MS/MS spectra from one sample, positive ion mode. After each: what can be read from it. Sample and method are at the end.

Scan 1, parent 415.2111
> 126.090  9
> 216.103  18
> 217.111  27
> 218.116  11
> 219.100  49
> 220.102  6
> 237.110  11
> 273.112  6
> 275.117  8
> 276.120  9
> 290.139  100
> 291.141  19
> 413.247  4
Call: Tentative composition C22H32NaO6+. Another ion of the same compound would help confirm this. Some main peaks are unassigned, so the spectrum may be mixed. Eluted at 3.3 min.

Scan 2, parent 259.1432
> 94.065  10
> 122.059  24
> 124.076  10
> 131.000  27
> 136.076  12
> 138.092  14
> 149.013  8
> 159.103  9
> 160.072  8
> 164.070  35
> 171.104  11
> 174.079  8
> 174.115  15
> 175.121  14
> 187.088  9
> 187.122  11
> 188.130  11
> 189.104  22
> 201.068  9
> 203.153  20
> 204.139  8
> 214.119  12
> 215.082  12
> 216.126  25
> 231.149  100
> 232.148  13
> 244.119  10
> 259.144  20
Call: Losses from the precursor: CO to 231.149. Tentative formulas, best first: C15H19N2O2+ (score 0.68, explains 67%). The first would be C15H18N2O2 as [M+H]+. If C15H19N2O2+: fragment formulas: 231.149 C14H19N2O+, 215.082 C12H11N2O2+, 204.139 C13H18NO+, 187.122 C12H15N2+, 164.070 C9H10NO2+, 138.092 C8H12NO+, 136.076 C8H10NO+, 124.076 C7H10NO+, 122.059 C7H8NO+, 94.065 C6H8N+. Eluted at 4.2 min.

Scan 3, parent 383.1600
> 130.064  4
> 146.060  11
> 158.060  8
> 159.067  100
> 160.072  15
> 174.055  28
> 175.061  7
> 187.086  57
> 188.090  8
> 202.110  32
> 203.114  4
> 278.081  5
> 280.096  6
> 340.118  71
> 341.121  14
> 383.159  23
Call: Tentative formulas, best first: C21H23N2O5+ (score 0.78, explains 83%). The first would be C21H22N2O5 as [M+H]+. If C21H23N2O5+: fragments: 340.118 C19H18NO5+, 280.096 C17H14NO3+, 278.081 C17H12NO3+, 187.086 C11H11N2O+, 174.055 C10H8NO2+, 158.060 C10H8NO+, 146.060 C9H8NO+, 130.064 C9H8N+. Eluted at 3.6 min.

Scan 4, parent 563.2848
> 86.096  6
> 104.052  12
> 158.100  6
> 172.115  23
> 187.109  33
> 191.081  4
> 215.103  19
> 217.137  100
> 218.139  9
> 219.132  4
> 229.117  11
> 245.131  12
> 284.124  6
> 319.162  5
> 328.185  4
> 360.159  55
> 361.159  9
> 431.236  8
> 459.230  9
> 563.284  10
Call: Tentative composition C23H43N6O8S+. Eluted at 3.2 min.
Peak formulas, by exact mass: 86.096 C5H12N+ | 104.052 C4H10NS+ | 158.100 C8H16NS+ | 172.115 C9H18NS+ | 191.081 C10H11N2O2+ | 217.137 C10H21N2OS+ | 229.117 C10H17N2O4+ | 284.124 C12H18N3O5+ | 360.159 C15H26N3O5S+ | 563.284 precursor

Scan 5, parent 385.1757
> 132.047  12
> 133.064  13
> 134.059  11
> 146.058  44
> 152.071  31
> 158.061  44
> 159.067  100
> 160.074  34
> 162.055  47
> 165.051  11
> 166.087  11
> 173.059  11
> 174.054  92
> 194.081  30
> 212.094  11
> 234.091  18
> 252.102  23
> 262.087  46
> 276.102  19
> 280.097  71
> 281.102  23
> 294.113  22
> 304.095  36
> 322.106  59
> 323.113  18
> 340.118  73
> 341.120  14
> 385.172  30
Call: C21H25N2O5+; most likely C21H24N2O5 as [M+H]+. No structure assigned. Eluted at 2.8 min.
Peak formulas, by exact mass: 158.061 C10H8NO+ | 159.067 C10H9NO+• | 162.055 C9H8NO2+ | 165.051 C4H9N2O5+ | 166.087 C9H12NO2+ | 173.059 C11H9O2+ | 174.054 C10H8NO2+ | 194.081 C10H12NO3+ | 212.094 C13H12N2O+• | 234.091 C16H12NO+ | 252.102 C16H14NO2+ | 276.102 C18H14NO2+ | 280.097 C17H14NO3+ | 294.113 C18H16NO3+ (C3H9NO2 lost) | 304.095 C19H14NO3+ (C2H11NO2 lost) | 322.106 C19H16NO4+ (C2H9NO lost) | 340.118 C19H18NO5+ (C2H7N lost) | 385.172 precursor

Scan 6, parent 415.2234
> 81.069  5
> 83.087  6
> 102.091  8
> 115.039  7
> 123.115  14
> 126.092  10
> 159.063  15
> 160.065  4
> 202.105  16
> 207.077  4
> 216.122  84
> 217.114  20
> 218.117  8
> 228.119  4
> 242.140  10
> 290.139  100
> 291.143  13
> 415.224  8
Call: Low-mass fragments fit 115.039 C5H7O3+, 102.091 C5H12NO+, 81.069 C6H9+. Eluted at 3.0 min.

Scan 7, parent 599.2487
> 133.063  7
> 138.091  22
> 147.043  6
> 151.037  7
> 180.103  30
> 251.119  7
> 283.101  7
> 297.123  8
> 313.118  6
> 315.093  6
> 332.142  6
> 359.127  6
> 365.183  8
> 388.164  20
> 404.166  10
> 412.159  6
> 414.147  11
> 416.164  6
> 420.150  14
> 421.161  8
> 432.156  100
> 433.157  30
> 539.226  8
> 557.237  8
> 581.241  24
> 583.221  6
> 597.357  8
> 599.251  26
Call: Low-mass fragments fit 138.091 C8H12NO+. Eluted at 4.1 min.

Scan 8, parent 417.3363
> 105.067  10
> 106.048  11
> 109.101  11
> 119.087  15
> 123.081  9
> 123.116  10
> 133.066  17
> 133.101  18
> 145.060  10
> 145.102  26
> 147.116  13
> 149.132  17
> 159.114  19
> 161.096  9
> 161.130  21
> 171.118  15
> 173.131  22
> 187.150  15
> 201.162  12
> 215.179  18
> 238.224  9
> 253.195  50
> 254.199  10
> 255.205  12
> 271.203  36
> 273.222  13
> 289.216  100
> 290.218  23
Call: Composition C27H45O3+; not identified further. Eluted at 6.3 min.

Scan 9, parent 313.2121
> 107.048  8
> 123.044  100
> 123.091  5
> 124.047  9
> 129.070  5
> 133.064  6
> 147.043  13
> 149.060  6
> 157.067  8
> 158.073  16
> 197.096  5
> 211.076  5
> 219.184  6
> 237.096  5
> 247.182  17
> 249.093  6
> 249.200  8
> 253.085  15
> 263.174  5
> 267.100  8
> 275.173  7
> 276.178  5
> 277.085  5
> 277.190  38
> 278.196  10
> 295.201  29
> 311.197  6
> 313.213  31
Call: Tentative composition C16H29N2O4+. Eluted at 3.3 min.
Peak formulas, by exact mass: 123.044 C7H7O2+ | 123.091 C7H11N2+ | 129.070 C10H9+ | 133.064 C9H9O+ | 149.060 C9H9O2+ | 158.073 C11H10O+• | 219.184 C14H23N2+ (C2H6O4 lost) | 263.174 C15H23N2O2+ (CH6O2 lost) | 277.190 C16H25N2O2+ (2 H2O lost) | 295.201 C16H27N2O3+ (H2O lost) | 313.213 precursor

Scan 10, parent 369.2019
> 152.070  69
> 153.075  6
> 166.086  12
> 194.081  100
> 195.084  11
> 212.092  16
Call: Tentative formulas, best first: C18H29N2O6+ (score 0.64, explains 73%). If C18H29N2O6+: fragments: 212.092 C10H14NO4+, 194.081 C10H12NO3+, 166.086 C9H12NO2+, 152.070 C8H10NO2+. Eluted at 3.9 min.

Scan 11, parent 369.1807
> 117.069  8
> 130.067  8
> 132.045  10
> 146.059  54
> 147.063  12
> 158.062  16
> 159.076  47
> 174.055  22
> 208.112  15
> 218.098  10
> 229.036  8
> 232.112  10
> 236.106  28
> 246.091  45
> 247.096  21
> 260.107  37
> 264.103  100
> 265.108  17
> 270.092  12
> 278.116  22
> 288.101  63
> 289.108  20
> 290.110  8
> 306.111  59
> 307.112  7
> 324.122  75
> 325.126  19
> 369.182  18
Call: C21H25N2O4+; most likely C21H24N2O4 as [M+H]+. No structure assigned. Eluted at 3.2 min.
Peak formulas, by exact mass: 117.069 C9H9+ | 132.045 C8H6NO+ | 146.059 C9H8NO+ | 159.076 C6H11N2O3+ | 174.055 C10H8NO2+ | 208.112 C15H14N+ | 232.112 C17H14N+ | 236.106 C16H14NO+ | 260.107 C18H14NO+ | 264.103 C17H14NO2+ | 270.092 C19H12NO+ (C2H13NO3 lost) | 278.116 C18H16NO2+ (C3H9NO2 lost) | 288.101 C19H14NO2+ (C2H11NO2 lost) | 289.108 C19H15NO2+• | 306.111 C19H16NO3+ (C2H9NO lost) | 324.122 C19H18NO4+ (C2H7N lost) | 369.182 precursor

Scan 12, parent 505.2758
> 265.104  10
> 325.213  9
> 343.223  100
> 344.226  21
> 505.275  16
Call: Losses from the precursor: C6H10O5 to 343.223. Tentative formulas, best first: C24H45N2O5S2+ (score 0.24, explains 96%). Eluted at 3.1 min.

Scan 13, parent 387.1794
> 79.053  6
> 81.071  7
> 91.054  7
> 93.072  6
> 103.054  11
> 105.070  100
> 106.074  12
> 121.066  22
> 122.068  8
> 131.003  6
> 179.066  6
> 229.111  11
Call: Tentative composition C22H27O6+. A better scan would help confirm this. Eluted at 5.3 min.
Peak formulas, by exact mass: 79.053 C6H7+ | 81.071 C6H9+ | 91.054 C7H7+ | 103.054 C8H7+ | 105.070 C8H9+
Possible structures for C22H26O6 [M+H]+ (probability): 0.27 Cc1ccc(C2OC3COC(c4ccc(C)cc4)OC3C(C(O)CO)O2)cc1 | 0.04 Cc1cccc(C2OC3COC(c4cccc(C)c4)OC3C(C(O)CO)O2)c1 | 0.03 CC(=O)OCCC=CC=CC=CCCc1ccc(OC(C)=O)c(OC(C)=O)c1 | 0.66 none of these

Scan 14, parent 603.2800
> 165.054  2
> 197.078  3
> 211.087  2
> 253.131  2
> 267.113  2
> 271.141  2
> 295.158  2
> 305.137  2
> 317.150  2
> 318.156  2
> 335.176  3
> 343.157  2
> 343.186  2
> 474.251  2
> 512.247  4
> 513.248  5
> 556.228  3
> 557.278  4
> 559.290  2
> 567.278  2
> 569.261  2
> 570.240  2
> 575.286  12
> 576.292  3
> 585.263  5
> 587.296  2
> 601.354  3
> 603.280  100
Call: Tentative composition C33H39N4O7+. Eluted at 5.3 min.
Peak formulas, by exact mass: 165.054 C9H9O3+ | 253.131 C13H19NO4+• | 267.113 C16H15N2O2+ | 317.150 C17H21N2O4+ | 318.156 C17H22N2O4+• | 335.176 C21H23N2O2+ | 343.186 C16H27N2O6+ | 513.248 C30H33N4O4+ (C3H6O3 lost) | 556.228 C31H32N4O6+• | 557.278 C32H37N4O5+ (CH2O2 lost) | 559.290 C32H39N4O5+ (CO2 lost) | 575.286 C32H39N4O6+ (CO lost) | 603.280 precursor

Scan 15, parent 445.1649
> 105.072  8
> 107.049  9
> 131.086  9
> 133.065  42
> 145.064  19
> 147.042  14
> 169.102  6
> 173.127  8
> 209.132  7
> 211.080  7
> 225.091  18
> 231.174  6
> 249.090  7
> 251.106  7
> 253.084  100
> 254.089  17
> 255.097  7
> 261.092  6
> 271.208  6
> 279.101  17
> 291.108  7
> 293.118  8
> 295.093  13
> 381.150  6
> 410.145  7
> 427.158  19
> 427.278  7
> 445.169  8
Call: Tentative composition C27H25O6+. Eluted at 4.5 min.
Peak formulas, by exact mass: 107.049 C7H7O+ | 131.086 C10H11+ | 133.065 C9H9O+ | 145.064 C10H9O+ | 209.132 C16H17+ | 225.091 C15H13O2+ | 249.090 C17H13O2+ | 251.106 C17H15O2+ | 253.084 C16H13O3+ | 261.092 C18H13O2+ | 279.101 C18H15O3+ | 293.118 C19H17O3+ | 381.150 C26H21O3+ (CH2O2 + H2O lost) | 445.169 precursor

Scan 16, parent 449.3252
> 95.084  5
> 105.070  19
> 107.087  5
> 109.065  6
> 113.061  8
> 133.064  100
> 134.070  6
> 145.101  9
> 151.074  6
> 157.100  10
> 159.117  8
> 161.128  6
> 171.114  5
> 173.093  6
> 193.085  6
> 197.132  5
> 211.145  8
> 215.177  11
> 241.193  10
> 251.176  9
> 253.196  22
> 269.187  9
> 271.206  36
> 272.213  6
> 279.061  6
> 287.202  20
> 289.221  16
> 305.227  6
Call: Tentative composition C27H45O5+. Eluted at 5.1 min.
Peak formulas, by exact mass: 105.070 C8H9+ | 109.065 C7H9O+ | 133.064 C9H9O+ | 145.101 C11H13+ | 151.074 C9H11O2+ | 157.100 C12H13+ | 159.117 C12H15+ | 193.085 C11H13O3+ | 197.132 C15H17+ | 241.193 C18H25+ | 271.206 C19H27O+
Possible structures for C27H44O5 [M+H]+ (probability): 0.07 CC1C2C(CC3C4CCC5CC(O)CC(O)C5(C)C4CCC32C)OC12CCC(C)(O)CO2 | 0.05 Asperagenin, CC1C2C(CC3C4CC(O)C5CC(O)CCC5(C)C4CCC32C)OC12CCC(C)(O)CO2 | 0.05 CC1CCC2(OC1)OC1CC3C4CCC5CC(O)CCC5(C)C4C(O)C(O)C3(C)C1C2C | 0.04 Paniculogenin, CC1COC2(OC3CC4C5CC(O)C6CC(O)CCC6(C)C5CCC4(C)C3C2C)C(O)C1 | 0.79 none of these

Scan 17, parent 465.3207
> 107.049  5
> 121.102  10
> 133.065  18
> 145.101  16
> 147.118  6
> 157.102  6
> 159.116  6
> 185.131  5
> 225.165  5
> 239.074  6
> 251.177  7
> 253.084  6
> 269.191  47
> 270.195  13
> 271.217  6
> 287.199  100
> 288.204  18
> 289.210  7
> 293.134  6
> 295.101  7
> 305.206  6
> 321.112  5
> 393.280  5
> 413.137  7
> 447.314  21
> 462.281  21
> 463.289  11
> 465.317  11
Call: Low-mass fragments fit 159.116 C12H15+, 157.102 C12H13+, 145.101 C11H13+, 121.102 C9H13+, 107.049 C7H7O+. Eluted at 4.5 min.

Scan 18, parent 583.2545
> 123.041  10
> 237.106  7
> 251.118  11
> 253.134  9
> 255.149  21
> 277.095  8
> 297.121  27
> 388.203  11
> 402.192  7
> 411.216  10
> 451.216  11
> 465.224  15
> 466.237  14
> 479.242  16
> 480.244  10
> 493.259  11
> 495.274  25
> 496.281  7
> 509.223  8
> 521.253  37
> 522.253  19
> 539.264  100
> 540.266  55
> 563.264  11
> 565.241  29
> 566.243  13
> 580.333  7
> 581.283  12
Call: Tentative composition C33H35N4O6+. Likely class: Tetrapyrroles and derivatives. Eluted at 6.2 min.
Peak formulas, by exact mass: 251.118 C16H15N2O+ | 253.134 C16H17N2O+ | 255.149 C16H19N2O+ | 297.121 C17H17N2O3+ | 402.192 C22H28NO6+ | 466.237 C31H32NO3+ | 493.259 C31H33N4O2+ (C2H2O4 lost) | 495.274 C31H35N4O2+ (C2O4 lost) | 521.253 C32H33N4O3+ (CH2O3 lost) | 539.264 C32H35N4O4+ (CO2 lost) | 565.241 C33H33N4O5+ (H2O lost)
Possible structures for C33H34N4O6 [M+H]+ (probability): 0.06 C=Cc1c(C)c2cc3nc(c(CC(=O)O)c4nc(cc5[nH]c(cc1[nH]2)c(C)c5CC)C(C)=C4C(=O)O)C(CCC(=O)O)C3 | 0.05 C=Cc1c(C)c2cc3nc(c(CC(=O)O)c4nc(cc5[nH]c(cc5CC)cc1[nH]2)C(C)=C4C(=O)O)C(CCC(=O)O)C3C | 0.04 C=Cc1c(C)c2cc3nc(c(CC(=O)O)c4[nH]c(cc5nc(cc1[nH]2)C(C)=C5CC)c(C)c4C(=O)O)C(CCC(=O)O)C3 | 0.85 none of these

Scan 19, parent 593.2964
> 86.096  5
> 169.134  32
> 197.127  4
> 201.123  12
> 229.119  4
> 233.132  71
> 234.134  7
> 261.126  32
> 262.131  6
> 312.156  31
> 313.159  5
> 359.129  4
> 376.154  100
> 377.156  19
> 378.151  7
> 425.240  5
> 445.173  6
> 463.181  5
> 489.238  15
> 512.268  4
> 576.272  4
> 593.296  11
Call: Low-mass fragments fit 169.134 C9H17N2O+. Tentative formulas, best first: C32H41N4O7+ (score 0.31, explains 94%). Eluted at 2.7 min.

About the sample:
Organism or sample type: Ceratotherium simum simum
Acquired on: maXis
Preparation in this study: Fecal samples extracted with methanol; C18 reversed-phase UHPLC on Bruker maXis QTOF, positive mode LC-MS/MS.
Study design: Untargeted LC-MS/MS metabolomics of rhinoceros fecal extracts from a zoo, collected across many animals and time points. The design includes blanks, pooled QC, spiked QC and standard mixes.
Extract: methanol
Method: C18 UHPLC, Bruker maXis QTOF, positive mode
Material: feces
Study: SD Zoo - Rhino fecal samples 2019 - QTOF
Tags: rhino, transition, fecal metabolome
Repository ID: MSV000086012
